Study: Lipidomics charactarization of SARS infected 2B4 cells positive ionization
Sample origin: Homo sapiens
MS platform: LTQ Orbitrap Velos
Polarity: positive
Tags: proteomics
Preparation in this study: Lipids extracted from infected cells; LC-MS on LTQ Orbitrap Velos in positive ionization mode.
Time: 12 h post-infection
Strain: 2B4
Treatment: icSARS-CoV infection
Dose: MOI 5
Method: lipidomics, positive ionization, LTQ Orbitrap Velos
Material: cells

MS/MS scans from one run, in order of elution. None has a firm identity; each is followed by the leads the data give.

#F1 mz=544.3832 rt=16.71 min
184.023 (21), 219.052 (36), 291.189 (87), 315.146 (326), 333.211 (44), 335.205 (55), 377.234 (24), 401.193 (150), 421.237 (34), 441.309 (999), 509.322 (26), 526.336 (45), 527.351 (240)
Ion formula probably C29H54NO8+. This scan alone may not settle the call.
Peak formulas, by exact mass: m/z 335.205 C16H31O7+; m/z 441.309 C24H43NO6+•

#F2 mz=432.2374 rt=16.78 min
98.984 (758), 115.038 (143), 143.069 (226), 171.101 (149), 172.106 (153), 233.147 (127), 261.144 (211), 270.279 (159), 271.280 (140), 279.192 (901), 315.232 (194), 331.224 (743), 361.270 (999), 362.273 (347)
Ion formula probably C24H34NO6+. This scan alone may not settle the call.

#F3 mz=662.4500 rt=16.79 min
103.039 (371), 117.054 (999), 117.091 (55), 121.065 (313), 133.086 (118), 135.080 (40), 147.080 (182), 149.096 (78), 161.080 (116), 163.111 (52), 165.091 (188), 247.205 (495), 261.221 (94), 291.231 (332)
[M+NH4]+ of C34H60O11; a weak lead is CCCCCCCCCc1ccc(OCCOCCOCCOCCOCCOCCOCCOCCOCC(=O)OC)cc1 or something close to it. Class: Phenol ethers.
Candidates for C34H60O11 [M+NH4]+, with the chance of each: CCCCCCCCCc1ccc(OCCOCCOCCOCCOCCOCCOCCOCCOCC(=O)OC)cc1 (0.41); CCCCCCCCCc1ccc(OCCOCCOCCOCCOCCOCCOCCOCCOCCC(=O)O)cc1 (0.17); not listed (0.42)
Peak formulas, by exact mass: m/z 103.039 C4H7O3+; m/z 117.054 C5H9O3+; m/z 117.091 C6H13O2+; m/z 121.065 C8H9O+; m/z 133.086 C6H13O3+; m/z 135.080 C9H11O+; m/z 147.080 C10H11O+; m/z 149.096 C10H13O+; m/z 161.080 C7H13O4+; m/z 163.111 C11H15O+; m/z 165.091 C10H13O2+; m/z 247.205 C17H27O+; m/z 261.221 C18H29O+; m/z 291.231 C19H31O2+

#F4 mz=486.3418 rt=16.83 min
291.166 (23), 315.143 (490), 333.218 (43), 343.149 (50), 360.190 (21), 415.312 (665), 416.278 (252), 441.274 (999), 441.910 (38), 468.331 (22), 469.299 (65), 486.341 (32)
Ion formula probably C26H48NO7+. This scan alone may not settle the call.

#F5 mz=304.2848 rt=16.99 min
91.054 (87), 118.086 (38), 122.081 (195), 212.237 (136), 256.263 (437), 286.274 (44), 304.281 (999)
Neutral losses: H2O to 286.274. Tentative formulas, best first: C17H38NO3+ 0.90. The first would be C17H37NO3 as [M+H]+. If C17H38NO3+: assigned ions: 286.274 C17H36NO2+, 256.263 C16H34NO+, 212.237 C14H30N+, 122.081 C4H12NO3+, 118.086 C5H12NO2+, 91.054 C7H7+.

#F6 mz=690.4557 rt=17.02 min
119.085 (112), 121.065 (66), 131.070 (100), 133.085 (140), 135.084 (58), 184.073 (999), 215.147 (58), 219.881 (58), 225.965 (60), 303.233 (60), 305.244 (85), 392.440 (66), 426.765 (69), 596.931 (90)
Small ions: 121.065 C8H9O+, 119.085 C9H11+.

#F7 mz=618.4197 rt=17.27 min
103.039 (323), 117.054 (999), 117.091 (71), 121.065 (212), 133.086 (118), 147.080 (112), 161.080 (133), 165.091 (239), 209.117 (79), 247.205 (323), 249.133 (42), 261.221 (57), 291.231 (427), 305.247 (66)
[M+NH4]+ of C32H56O10; a weak lead is CCCCCCCCCc1ccc(OCCOCCOCCOCCOCCOCCOCCOCC(=O)OC)cc1 or something close to it.
Candidates for C32H56O10 [M+NH4]+, with the chance of each: CCCCCCCCCc1ccc(OCCOCCOCCOCCOCCOCCOCCOCC(=O)OC)cc1 (0.35); CCCCCCCCCc1ccc(OCCOCCOCCOCCOCCOCCOCCOCCC(=O)O)cc1 (0.23); not listed (0.42)
Peak formulas, by exact mass: m/z 103.039 C4H7O3+; m/z 117.054 C5H9O3+; m/z 117.091 C6H13O2+; m/z 121.065 C8H9O+; m/z 133.086 C6H13O3+; m/z 147.080 C10H11O+; m/z 161.080 C7H13O4+; m/z 165.091 C10H13O2+; m/z 209.117 C12H17O3+; m/z 247.205 C17H27O+; m/z 249.133 C11H21O6+; m/z 261.221 C18H29O+; m/z 291.231 C19H31O2+; m/z 305.247 C20H33O2+

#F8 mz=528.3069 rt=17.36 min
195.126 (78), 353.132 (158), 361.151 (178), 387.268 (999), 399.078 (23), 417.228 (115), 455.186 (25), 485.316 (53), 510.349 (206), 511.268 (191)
Tentatively the lipid LPE 22:5 (C27H46NO7P, [M+H]+). This scan alone may not settle the call.
